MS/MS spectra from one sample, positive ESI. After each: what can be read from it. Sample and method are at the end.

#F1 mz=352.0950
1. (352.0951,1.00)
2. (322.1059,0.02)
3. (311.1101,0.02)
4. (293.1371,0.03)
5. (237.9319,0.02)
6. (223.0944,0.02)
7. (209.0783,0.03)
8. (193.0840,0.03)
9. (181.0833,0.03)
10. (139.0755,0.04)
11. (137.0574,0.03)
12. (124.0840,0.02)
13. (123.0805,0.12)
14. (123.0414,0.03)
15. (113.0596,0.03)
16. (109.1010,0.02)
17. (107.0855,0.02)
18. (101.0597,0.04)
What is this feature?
Ion formula C18H19KNO4+; adduct and structure open. Another ion of the same compound would help confirm this. Retention time: 374 s.

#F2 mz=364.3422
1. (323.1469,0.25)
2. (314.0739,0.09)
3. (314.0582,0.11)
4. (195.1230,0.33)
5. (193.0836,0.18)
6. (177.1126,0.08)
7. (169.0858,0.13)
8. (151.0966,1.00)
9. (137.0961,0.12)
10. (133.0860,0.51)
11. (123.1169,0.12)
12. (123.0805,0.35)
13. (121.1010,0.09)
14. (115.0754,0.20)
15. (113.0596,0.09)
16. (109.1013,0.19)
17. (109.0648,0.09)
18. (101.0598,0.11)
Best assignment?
Best ion formula, uncertain: C20H46NO4+. (p = 0.56). Retention time: 471 s.
Possible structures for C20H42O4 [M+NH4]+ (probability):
  2-[2-(2-tetradecoxyethoxy)ethoxy]ethanol, CCCCCCCCCCCCCCOCCOCCOCCO (0.30)
  other (0.70)
Peaks:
  101.0598 C5H9O2+
  109.0648 C7H9O+
  109.1013 C8H13+
  113.0596 C6H9O2+
  115.0754 C6H11O2+
  121.1010 C9H13+
  123.1169 C9H15+
  137.0961 C9H13O+
  151.0966 C6H15O4+

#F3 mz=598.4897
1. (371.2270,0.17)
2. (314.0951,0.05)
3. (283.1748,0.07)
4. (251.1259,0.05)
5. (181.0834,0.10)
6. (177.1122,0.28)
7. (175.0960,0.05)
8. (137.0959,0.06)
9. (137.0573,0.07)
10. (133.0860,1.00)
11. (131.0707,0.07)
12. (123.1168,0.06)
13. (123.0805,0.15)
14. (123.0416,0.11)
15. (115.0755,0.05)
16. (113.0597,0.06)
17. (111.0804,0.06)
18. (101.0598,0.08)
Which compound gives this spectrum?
Best ion formula, uncertain: C31H68NO9+. (p = 0.59). Retention time: 482 s.
Possible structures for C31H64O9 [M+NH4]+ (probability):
  CCCCCCCCCCCCCCCOCCOCCOCCOCCOCCOCCOCCOCCO (0.35)
  other (0.65)
Peaks:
  101.0598 C5H9O2+
  111.0804 C7H11O+
  113.0597 C6H9O2+
  115.0755 C6H11O2+
  123.1168 C9H15+
  131.0707 C6H11O3+
  137.0959 C9H13O+
  175.0960 C8H15O4+
  283.1748 C12H27O7+
  371.2270 C16H35O9+

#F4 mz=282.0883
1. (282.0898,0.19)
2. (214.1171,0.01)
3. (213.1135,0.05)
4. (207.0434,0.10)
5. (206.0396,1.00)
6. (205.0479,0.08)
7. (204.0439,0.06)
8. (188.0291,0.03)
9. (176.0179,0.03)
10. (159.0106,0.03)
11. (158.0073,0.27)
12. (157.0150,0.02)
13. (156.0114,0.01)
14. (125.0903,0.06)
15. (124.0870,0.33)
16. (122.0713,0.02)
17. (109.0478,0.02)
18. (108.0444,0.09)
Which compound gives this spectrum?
By mass alone: 124.0870 C6H10N3+, 108.0444 C6H6NO+. Retention time: 132 s.

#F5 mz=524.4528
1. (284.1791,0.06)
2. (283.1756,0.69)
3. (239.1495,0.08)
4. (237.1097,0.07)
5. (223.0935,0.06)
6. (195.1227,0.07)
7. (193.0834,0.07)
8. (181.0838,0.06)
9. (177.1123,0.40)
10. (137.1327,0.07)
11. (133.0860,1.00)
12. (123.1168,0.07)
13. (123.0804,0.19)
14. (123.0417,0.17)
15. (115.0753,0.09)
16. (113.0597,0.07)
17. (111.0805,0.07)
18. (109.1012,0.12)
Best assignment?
Best ion formula, uncertain: C28H62NO7+. (p = 0.68). Retention time: 497 s.
Possible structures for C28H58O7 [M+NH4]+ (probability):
  CCCCCCCCCCCCCCCCOCCOCCOCCOCCOCCOCCO (0.37)
  CCCCCCCCCCCCCCC(C)OCCOCCOCCOCCOCCOCCO (in silico) (0.03)
  other (0.60)
Peaks:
  109.1012 C8H13+
  111.0805 C7H11O+
  113.0597 C6H9O2+
  115.0753 C6H11O2+
  123.1168 C9H15+
  137.1327 C10H17+
  195.1227 C8H19O5+
  239.1495 C10H23O6+
  283.1756 C12H27O7+

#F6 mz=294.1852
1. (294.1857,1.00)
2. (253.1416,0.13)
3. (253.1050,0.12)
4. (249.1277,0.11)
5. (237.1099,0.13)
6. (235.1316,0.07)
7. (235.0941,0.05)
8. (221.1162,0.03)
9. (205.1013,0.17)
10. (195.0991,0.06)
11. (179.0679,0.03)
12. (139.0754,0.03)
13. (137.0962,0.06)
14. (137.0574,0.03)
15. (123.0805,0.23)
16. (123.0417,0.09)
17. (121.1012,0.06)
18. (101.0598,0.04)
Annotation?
Best ion formula, uncertain: C20H24NO+. Retention time: 271 s.

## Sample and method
Instrument: Q Exactive
Run type: pooled QC
Method: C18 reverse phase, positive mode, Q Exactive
Dataset: Populus trees 153 microbial isolates
